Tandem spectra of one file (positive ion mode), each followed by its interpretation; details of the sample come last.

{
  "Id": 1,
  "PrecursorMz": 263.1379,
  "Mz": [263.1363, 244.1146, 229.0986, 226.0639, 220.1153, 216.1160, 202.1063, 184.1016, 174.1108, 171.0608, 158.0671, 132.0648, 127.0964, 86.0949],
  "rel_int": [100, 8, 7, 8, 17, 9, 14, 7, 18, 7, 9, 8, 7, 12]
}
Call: Likely formula C14H18N2O3 ([M+H]+, ion C14H19N2O3+). RT = 130 s

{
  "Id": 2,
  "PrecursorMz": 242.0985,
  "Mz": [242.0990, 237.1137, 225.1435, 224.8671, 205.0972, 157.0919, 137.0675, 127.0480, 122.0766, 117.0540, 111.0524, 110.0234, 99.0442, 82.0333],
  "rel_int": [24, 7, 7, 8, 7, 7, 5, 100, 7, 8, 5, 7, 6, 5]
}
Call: Ion formula probably C9H17NNaO5+. Another ion of the same compound would help confirm this. RT = 63 s

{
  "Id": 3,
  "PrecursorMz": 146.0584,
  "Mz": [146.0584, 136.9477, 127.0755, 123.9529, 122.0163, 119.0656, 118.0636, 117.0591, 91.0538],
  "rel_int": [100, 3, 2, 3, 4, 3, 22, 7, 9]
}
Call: Precursor loses CO to 118.0636. Fragments with one fitting formula: 118.0636 C8H8N+, 91.0538 C7H7+. Commonly read as 91.0538 (benzyl or tropylium), though other structures fit. RT = 111 s

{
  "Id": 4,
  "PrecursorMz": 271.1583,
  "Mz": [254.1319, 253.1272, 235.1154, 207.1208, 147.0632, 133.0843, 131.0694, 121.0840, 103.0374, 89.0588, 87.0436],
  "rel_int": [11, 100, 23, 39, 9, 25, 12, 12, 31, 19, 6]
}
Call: No confident match or formula. RT = 124 s

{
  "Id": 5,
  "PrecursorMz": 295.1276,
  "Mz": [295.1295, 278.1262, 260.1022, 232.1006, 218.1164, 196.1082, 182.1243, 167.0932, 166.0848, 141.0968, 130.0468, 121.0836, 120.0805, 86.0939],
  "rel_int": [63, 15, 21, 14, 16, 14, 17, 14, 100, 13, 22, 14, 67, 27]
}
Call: Precursor loses C5H7NO3 to 166.0848. RT = 131 s

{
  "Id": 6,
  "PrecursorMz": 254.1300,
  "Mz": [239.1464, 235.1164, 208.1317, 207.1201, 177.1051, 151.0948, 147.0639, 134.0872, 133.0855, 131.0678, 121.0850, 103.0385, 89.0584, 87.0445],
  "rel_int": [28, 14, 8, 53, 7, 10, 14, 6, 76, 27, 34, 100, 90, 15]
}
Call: No confident match or formula. RT = 122 s

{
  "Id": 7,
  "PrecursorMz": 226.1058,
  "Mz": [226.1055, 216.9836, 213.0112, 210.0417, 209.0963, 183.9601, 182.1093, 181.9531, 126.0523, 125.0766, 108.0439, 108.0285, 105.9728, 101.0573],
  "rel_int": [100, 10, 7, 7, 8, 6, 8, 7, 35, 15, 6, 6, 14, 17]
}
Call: Composition C11H16NO4+; not identified further. A better scan would help confirm this. RT = 36 s

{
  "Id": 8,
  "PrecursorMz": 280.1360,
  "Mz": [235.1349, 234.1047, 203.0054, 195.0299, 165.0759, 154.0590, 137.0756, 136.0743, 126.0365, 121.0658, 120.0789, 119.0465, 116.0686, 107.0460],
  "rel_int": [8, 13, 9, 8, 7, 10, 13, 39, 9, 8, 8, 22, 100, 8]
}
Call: Ion formula probably C14H19N2O4+. The selected precursor is its M+1 isotope peak. RT = 105 s

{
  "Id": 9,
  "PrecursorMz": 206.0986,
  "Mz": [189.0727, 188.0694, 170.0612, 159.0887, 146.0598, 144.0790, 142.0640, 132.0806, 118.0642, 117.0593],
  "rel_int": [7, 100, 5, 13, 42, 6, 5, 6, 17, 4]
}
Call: Fragments with one fitting formula: 144.0790 C10H10N+, 118.0642 C8H8N+. RT = 105 s

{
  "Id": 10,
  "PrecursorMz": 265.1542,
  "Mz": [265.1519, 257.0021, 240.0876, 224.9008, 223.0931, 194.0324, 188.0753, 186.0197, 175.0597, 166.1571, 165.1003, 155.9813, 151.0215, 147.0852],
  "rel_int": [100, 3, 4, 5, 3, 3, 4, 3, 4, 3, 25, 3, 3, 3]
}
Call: Ion formula probably C14H21N2O3+. A better scan would help confirm this. RT = 115 s

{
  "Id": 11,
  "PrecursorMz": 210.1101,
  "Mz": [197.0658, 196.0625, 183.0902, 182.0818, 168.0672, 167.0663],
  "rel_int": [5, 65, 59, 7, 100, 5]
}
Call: Ion formula probably C9H17NNaO3+. Another ion of the same compound would help confirm this. Some main peaks are unassigned, so the spectrum may be mixed. RT = 127 s

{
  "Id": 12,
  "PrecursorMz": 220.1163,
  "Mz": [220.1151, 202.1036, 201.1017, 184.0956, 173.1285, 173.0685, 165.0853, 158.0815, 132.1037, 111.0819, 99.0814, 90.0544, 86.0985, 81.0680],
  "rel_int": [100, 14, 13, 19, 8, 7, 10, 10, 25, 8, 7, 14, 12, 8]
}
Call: Composition C9H18NO5+; not identified further. A better scan would help confirm this. RT = 61 s

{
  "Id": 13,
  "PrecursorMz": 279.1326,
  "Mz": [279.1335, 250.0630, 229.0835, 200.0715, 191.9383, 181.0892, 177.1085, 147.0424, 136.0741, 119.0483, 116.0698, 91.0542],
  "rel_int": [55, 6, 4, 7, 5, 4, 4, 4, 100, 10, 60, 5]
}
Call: Fragments with one fitting formula: 116.0698 C5H10NO2+. Formula candidates: C14H19N2O4+ (score 0.37, explains 51%). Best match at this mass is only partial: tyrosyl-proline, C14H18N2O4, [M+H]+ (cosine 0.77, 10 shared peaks). RT = 108 s

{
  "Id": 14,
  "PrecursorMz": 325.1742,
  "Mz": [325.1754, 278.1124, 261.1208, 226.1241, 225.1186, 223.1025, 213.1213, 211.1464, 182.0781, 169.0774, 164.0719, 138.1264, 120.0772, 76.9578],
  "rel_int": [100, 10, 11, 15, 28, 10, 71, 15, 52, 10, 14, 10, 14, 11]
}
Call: Fragments with one fitting formula: 138.1264 C9H16N+. RT = 129 s

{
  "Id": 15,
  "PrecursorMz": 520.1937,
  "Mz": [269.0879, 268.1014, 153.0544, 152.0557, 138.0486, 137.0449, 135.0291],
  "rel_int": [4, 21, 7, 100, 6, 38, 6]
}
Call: Fragments with one fitting formula: 137.0449 C5H5N4O+, 135.0291 C5H3N4O+. RT = 35 s

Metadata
Species: Homo sapiens
MS platform: maXis impact HD
Preparation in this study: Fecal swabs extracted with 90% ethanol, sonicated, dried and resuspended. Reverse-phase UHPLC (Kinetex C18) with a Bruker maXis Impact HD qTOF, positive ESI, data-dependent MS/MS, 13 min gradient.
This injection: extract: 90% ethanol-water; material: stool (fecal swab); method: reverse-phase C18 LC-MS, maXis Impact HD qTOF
Project: American Gut Phase 1 - Metabolomics
